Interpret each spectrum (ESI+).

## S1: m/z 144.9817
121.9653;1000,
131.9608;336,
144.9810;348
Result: Reads as inorganic or metal-containing ion. tR 9.7 min.

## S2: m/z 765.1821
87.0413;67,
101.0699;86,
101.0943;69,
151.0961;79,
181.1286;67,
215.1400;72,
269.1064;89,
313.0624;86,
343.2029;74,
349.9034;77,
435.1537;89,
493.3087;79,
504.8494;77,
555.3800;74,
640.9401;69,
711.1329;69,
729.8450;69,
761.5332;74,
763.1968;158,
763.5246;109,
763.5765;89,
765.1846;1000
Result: Tentative composition C32H38NaO20+. A better scan would help confirm this. tR 9.7 min.

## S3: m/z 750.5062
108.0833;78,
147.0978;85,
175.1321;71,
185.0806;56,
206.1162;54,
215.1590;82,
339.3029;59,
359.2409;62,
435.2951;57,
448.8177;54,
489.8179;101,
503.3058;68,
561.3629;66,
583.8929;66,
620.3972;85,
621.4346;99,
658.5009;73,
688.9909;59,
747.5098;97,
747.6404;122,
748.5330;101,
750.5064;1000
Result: Tentative composition C42H73NO8P+. tR 9.8 min.
